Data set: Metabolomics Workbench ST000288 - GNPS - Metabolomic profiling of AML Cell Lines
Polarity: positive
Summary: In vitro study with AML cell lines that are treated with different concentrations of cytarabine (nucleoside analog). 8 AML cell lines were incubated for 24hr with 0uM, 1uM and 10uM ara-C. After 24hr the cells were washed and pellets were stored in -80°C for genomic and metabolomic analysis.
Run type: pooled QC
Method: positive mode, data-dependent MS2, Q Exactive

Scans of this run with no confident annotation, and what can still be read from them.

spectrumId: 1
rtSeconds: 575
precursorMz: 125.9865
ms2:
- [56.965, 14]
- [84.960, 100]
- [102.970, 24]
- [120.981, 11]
Likely calcium adduct ion: CaC3H4NO2+.

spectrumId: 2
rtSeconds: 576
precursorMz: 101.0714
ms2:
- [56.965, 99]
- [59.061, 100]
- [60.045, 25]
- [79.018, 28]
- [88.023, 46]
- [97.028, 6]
Tentative composition C4H9N2O+. This spectrum alone may not be enough to confirm it. Much of the strong signal is not assigned to this ion.

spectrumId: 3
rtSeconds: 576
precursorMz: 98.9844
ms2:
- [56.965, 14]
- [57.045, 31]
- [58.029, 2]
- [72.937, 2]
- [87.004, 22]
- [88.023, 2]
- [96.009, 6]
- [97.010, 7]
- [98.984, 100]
Tentative composition C2H4KO2+. This spectrum alone may not be enough to confirm it.

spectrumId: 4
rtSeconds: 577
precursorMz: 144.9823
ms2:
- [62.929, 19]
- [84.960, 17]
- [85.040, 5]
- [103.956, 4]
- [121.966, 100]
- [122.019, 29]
Likely inorganic or metal-containing ion.

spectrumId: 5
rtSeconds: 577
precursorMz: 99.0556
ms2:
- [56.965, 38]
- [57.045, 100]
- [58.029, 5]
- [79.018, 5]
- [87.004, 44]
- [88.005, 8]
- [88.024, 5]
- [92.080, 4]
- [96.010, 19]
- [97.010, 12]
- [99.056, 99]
Tentative composition C4H7N2O+. This spectrum alone may not be enough to confirm it.

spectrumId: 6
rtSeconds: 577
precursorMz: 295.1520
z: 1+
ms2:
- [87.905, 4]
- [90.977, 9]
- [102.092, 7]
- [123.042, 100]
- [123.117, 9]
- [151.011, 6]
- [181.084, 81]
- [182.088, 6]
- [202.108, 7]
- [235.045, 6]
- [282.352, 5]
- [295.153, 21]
Formula: undetermined. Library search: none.

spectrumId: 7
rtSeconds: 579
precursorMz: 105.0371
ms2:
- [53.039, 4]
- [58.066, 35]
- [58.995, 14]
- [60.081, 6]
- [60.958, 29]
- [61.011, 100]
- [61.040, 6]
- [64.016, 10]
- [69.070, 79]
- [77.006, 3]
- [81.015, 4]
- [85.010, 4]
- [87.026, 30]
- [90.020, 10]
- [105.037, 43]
C4H9OS+; most likely C4H8OS as [M+H]+. No structure assigned.

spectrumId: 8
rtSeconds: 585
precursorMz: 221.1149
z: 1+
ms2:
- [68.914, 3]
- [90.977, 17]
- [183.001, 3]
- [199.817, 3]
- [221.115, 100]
The ion is C11H18NaO3+. This ion alone may not settle the call.

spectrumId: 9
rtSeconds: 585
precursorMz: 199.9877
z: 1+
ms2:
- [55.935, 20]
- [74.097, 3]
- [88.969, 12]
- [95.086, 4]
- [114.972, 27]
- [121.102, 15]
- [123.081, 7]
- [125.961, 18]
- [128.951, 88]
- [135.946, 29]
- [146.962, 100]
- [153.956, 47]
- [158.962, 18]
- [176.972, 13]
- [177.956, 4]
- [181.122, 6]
Likely inorganic or metal-containing ion.

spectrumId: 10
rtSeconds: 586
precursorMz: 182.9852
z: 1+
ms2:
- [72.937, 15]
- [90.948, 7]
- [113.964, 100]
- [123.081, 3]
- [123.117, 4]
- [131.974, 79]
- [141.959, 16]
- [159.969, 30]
Likely inorganic or metal-containing ion.

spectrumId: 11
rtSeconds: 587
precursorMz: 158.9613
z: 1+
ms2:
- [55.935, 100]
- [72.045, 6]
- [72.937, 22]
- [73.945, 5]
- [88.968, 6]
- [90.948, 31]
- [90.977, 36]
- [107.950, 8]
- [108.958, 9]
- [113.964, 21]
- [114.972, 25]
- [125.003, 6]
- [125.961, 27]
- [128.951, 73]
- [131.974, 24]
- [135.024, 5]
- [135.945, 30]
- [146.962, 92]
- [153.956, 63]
Likely inorganic or metal-containing ion.

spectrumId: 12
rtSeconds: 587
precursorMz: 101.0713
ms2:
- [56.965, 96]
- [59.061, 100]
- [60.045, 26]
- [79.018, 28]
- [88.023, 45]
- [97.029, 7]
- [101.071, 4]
Tentative composition C4H9N2O+. This spectrum alone may not be enough to confirm it. Much of the strong signal is not assigned to this ion.

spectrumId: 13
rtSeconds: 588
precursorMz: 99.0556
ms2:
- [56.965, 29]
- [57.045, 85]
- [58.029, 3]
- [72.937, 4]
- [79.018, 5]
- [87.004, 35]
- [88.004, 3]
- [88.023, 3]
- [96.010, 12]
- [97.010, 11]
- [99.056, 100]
Tentative composition C4H7N2O+. This spectrum alone may not be enough to confirm it.

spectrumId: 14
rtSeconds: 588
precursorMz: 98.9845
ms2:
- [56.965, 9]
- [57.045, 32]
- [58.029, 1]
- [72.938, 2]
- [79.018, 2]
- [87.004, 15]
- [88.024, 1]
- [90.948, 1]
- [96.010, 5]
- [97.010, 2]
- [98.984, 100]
Tentative composition C2H4KO2+. This spectrum alone may not be enough to confirm it.

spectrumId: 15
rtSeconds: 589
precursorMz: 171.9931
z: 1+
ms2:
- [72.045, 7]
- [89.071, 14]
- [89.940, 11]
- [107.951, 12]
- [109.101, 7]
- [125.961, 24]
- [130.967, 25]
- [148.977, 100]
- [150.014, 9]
Likely inorganic or metal-containing ion.

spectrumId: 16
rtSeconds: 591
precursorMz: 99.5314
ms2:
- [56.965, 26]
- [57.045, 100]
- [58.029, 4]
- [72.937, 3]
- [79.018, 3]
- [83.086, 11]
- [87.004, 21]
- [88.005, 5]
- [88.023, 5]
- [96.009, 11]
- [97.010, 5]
Formula: undetermined. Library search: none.
